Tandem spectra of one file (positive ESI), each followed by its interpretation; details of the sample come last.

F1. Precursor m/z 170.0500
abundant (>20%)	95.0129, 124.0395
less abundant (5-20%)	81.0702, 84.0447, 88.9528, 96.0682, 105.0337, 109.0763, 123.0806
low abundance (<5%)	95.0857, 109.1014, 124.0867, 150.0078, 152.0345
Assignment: Low-mass fragments fit 123.0806 C8H11O+, 109.0763 C6H9N2+, 81.0702 C6H9+. tR 4.6 min.

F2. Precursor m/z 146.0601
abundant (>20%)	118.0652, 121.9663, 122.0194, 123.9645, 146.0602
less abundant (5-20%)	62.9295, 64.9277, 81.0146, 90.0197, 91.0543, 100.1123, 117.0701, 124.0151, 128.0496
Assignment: Best ion formula, uncertain: C9H8NO+. tR 4.7 min.

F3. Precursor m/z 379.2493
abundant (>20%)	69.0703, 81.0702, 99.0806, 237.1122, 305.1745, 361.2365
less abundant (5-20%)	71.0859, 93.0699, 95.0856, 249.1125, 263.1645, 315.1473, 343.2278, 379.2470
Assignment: Best ion formula, uncertain: C22H35O5+. tR 4.7 min.
Annotated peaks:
- 379.2470 C22H35O5+ (precursor)
- 361.2365 C22H33O4+ loss of H2O
- 343.2278 C22H31O3+ loss of 2 H2O
- 305.1745 C18H25O4+ loss of C4H10O
- 263.1645 C16H23O3+ loss of C6H12O2
- 249.1125 C14H17O4+ loss of C8H18O
- 237.1122 C13H17O4+ loss of C9H18O
- 99.0806 C6H11O+
- 95.0856 C7H11+
- 93.0699 C7H9+
- 81.0702 C6H9+
- 71.0859 C5H11+
- 69.0703 C5H9+

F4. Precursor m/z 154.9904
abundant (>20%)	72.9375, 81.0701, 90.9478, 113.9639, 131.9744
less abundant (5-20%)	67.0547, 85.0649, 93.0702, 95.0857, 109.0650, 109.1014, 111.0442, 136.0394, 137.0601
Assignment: Reads as inorganic or metal-containing ion. tR 4.7 min.

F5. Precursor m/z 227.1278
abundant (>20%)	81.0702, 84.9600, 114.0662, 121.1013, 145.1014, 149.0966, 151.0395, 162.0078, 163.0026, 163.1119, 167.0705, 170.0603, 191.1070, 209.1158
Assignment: Losses from the precursor: 2 H2O to 191.1070, CH2O2 + H2O to 163.1119, C6H10O4 to 81.0702. Low-mass fragments fit 163.1119 C11H15O+, 149.0966 C10H13O+, 121.1013 C9H13+, 81.0702 C6H9+. tR 4.7 min.

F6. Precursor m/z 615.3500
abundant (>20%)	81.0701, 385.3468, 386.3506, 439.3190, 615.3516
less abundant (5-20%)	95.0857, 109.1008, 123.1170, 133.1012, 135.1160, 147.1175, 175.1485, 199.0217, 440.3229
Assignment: [M+Na]+ of C33H52O9; a weak lead is C=C1CCC(O)CC1=CC=C1CCCC2(C)C1CCC2C(C)CCC(OC1OC(C(=O)O)C(O)C(O)C1O)C(C)(C)O or something close to it. tR 4.7 min.
Annotated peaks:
- 615.3516 C33H52NaO9+ (precursor)
- 439.3190 C27H44NaO3+ loss of C6H8O6
- 385.3468 C27H45O+
- 199.0217 C6H8NaO6+
- 175.1485 C13H19+
- 147.1175 C11H15+
- 133.1012 C10H13+
- 123.1170 C9H15+
- 109.1008 C8H13+
- 95.0857 C7H11+
- 81.0701 C6H9+
Possible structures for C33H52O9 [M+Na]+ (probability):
- C=C1CCC(O)CC1=CC=C1CCCC2(C)C1CCC2C(C)CCC(OC1OC(C(=O)O)C(O)C(O)C1O)C(C)(C)O, p=34%
- something else, p=66%

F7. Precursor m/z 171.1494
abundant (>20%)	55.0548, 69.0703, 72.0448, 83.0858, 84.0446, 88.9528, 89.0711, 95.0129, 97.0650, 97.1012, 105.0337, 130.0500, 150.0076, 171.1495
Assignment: Best ion formula, uncertain: C9H19N2O+. tR 4.7 min.
Annotated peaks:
- 171.1495 C9H19N2O+ (precursor)
- 97.1012 C7H13+ loss of C2H6N2O
- 97.0650 C6H9O+ loss of C3H10N2
- 89.0711 C3H9N2O+ loss of C6H10
- 84.0446 C4H6NO+ loss of C5H13N
- 83.0858 C6H11+ loss of C3H8N2O
- 72.0448 C3H6NO+ loss of C6H13N
- 69.0703 C5H9+ loss of C4H10N2O
- 55.0548 C4H7+ loss of C5H12N2O

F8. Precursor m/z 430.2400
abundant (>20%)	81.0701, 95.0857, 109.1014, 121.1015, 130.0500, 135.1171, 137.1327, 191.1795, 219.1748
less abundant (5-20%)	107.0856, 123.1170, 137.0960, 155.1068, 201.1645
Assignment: Low-mass fragments fit 155.1068 C9H15O2+, 137.1327 C10H17+, 135.1171 C10H15+, 130.0500 C5H8NO3+, 123.1170 C9H15+, 121.1015 C9H13+, 109.1014 C8H13+, 107.0856 C8H11+, 95.0857 C7H11+, 81.0701 C6H9+. Tentative formulas, best first: C25H36NO3S+, score 0.18; C28H32NO3+, score 0.09. tR 4.8 min.

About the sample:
Sample origin: Homo sapiens
MS platform: Q Exactive
Preparation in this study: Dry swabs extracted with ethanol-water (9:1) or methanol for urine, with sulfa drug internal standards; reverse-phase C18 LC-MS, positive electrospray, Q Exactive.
Run details: material: urine; clinical group: healthy; method: C18 positive ESI, Q Exactive; extract: methanol
Title: Amerindians UrbanizationGradient
Accession: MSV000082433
